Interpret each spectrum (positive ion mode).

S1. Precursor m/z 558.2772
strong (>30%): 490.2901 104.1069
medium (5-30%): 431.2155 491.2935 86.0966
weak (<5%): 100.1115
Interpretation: By mass alone: 104.1069 C5H14NO+, 86.0966 C5H12N+. Commonly read as 104.1069 (choline), though other structures fit. No formula scored well. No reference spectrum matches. tR 10.9 min.

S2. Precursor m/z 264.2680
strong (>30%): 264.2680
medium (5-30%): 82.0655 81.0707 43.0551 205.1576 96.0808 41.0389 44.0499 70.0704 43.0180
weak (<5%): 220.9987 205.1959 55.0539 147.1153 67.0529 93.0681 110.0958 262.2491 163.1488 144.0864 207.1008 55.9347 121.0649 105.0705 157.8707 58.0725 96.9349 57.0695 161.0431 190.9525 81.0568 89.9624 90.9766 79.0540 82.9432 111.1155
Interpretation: Main product ions: 96.0808 C6H10N+, 82.0655 C5H8N+, 55.0539 C4H7+, 44.0499 C2H6N+, 43.0551 C3H7+, 41.0389 C3H5+. Tentative composition C18H34N+. tR 10.9 min.

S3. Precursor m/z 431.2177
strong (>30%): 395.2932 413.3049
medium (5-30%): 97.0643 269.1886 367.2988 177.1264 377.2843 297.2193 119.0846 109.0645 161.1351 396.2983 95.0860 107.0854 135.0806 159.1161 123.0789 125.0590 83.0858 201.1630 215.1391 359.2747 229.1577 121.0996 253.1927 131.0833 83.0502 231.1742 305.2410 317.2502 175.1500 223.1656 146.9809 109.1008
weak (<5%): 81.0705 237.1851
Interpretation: By mass alone: 159.1161 C12H15+, 135.0806 C9H11O+, 119.0846 C9H11+, 109.1008 C8H13+, 107.0854 C8H11+, 95.0860 C7H11+, 83.0858 C6H11+. No formula scored well. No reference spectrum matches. tR 10.9 min.

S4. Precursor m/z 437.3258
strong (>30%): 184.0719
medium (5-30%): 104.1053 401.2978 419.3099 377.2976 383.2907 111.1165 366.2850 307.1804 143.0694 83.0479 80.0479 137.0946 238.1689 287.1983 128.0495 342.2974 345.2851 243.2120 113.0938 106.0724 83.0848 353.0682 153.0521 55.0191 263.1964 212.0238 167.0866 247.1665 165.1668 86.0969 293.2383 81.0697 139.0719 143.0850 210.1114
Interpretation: Losses from the precursor: 3 H2O to 383.2907. By mass alone: 143.0850 C11H11+, 128.0495 C9H6N+, 111.1165 C8H15+, 104.1053 C5H14NO+, 86.0969 C5H12N+, 83.0848 C6H11+, 81.0697 C6H9+. Commonly read as 104.1053 (choline), though other structures fit. No formula scored well. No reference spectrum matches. tR 10.9 min.

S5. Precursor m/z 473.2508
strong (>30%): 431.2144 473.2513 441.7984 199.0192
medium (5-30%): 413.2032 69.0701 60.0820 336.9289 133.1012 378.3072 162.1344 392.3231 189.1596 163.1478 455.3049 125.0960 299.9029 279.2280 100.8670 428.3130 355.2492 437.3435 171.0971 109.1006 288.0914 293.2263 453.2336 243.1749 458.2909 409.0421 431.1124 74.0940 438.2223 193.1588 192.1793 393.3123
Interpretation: By mass alone: 163.1478 C12H19+, 133.1012 C10H13+, 125.0960 C8H13O+, 109.1006 C8H13+, 69.0701 C5H9+. No formula scored well. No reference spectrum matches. tR 11.0 min.

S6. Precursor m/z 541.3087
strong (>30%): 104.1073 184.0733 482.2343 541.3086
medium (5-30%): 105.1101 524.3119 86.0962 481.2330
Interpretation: Losses from the precursor: C3H9N to 482.2343. Tentatively the lipid LPC 18:3 (C26H48NO7P, [M+Na]+). The selected precursor is its M+1 isotope peak. Estimated probability 0.60. tR 11.0 min.

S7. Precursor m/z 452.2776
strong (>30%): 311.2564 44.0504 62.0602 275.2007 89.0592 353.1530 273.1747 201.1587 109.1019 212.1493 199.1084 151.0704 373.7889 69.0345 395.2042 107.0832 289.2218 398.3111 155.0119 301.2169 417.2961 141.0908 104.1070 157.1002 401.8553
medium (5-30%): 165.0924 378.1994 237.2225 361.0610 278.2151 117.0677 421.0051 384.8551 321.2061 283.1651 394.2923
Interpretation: Losses from the precursor: C2H8NO4P to 311.2564. Fragments: 311.2564 C19H35O3+, 62.0602 C2H8NO+, 44.0504 C2H6N+. Tentative composition C21H43NO7P+. Estimated probability 0.58. tR 11.0 min.

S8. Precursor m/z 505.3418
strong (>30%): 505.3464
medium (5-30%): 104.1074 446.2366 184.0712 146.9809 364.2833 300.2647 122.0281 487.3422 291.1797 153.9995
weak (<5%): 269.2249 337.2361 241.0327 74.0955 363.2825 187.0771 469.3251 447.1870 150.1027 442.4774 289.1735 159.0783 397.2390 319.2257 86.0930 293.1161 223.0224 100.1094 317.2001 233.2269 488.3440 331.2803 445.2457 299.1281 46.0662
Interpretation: By mass alone: 104.1074 C5H14NO+, 74.0955 C4H12N+. Commonly read as 104.1074 (choline), though other structures fit. No formula scored well. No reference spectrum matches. tR 11.0 min.

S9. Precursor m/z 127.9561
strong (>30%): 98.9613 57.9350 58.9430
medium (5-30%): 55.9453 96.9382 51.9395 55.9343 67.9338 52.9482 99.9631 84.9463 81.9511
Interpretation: Reads as inorganic or metal-containing ion. Estimated probability 0.80. tR 11.1 min.

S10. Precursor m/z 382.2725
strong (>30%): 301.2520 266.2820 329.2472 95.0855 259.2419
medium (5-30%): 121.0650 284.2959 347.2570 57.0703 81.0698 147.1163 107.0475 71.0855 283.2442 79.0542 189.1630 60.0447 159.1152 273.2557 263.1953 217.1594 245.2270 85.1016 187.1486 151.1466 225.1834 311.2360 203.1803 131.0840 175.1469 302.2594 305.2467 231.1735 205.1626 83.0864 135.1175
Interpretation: Main product ions: 121.0650 C8H9O+, 95.0855 C7H11+, 81.0698 C6H9+, 57.0703 C4H9+. Tentatively the lipid SPBP 18:0;O2 (C18H40NO5P, [M+H]+). Estimated probability 0.61. tR 11.1 min.

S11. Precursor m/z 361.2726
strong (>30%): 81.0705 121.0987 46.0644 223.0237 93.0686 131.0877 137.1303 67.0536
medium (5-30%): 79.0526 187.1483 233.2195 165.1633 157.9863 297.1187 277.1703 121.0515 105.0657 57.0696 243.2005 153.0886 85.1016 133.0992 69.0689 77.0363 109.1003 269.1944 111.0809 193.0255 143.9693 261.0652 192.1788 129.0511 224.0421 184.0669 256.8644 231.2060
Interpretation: Main product ions: 187.1483 C14H19+, 165.1633 C12H21+, 93.0686 C7H9+, 81.0705 C6H9+, 79.0526 C6H7+, 67.0536 C5H7+. Tentative composition C23H37O3+. Some main peaks are unassigned, so the spectrum may be mixed. tR 11.1 min.

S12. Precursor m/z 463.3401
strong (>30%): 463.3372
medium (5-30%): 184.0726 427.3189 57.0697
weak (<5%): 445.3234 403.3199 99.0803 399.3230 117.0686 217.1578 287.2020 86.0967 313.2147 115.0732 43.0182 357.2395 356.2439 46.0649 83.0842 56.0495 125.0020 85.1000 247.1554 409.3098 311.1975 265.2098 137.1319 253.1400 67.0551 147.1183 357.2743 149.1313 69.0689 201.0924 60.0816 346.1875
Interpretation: Losses from the precursor: CH2O2 + H2O to 399.3230. By mass alone: 137.1319 C10H17+, 86.0967 C5H12N+, 85.1000 C6H13+, 83.0842 C6H11+, 57.0697 C4H9+, 56.0495 C3H6N+, 46.0649 C2H8N+, 43.0182 C2H3O+. No formula scored well. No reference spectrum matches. tR 11.1 min.

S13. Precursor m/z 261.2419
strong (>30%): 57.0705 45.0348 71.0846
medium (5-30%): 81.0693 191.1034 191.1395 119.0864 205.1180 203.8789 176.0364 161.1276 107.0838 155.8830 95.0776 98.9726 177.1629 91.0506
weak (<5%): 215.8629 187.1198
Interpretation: By mass alone: 71.0846 C5H11+, 57.0705 C4H9+. No formula scored well. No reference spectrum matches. tR 11.1 min.

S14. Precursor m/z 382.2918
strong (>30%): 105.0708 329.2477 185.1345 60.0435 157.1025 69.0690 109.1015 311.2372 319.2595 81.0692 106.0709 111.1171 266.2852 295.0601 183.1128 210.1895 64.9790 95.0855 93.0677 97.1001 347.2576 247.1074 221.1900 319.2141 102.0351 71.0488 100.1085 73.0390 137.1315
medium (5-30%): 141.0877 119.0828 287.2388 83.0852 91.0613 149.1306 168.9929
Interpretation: By mass alone: 111.1171 C8H15+, 109.1015 C8H13+, 97.1001 C7H13+, 95.0855 C7H11+, 81.0692 C6H9+, 73.0390 C2H5N2O+, 69.0690 C5H9+, 60.0435 C2H6NO+. No formula scored well. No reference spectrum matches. tR 11.1 min.

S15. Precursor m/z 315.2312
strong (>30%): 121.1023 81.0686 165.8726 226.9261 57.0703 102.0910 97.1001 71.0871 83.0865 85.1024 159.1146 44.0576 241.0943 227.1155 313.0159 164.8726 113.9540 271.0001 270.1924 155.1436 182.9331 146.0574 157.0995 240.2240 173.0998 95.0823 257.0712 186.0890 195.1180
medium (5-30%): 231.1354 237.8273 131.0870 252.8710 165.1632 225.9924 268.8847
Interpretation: Tentative composition C21H31O2+. Some main peaks are unassigned, so the spectrum may be mixed. tR 11.1 min.

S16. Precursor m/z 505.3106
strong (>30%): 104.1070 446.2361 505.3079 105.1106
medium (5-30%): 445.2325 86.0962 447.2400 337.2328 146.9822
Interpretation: Losses from the precursor: C3H9N to 446.2361. By mass alone: 104.1070 C5H14NO+, 86.0962 C5H12N+. Commonly read as 104.1070 (choline), though other structures fit. No formula scored well. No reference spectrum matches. tR 11.2 min.

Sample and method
Species: Homo sapiens
MS platform: 6545 Q-TOF LC/MS
Method: reversed-phase LC
Dose: 5 uL injection
Title: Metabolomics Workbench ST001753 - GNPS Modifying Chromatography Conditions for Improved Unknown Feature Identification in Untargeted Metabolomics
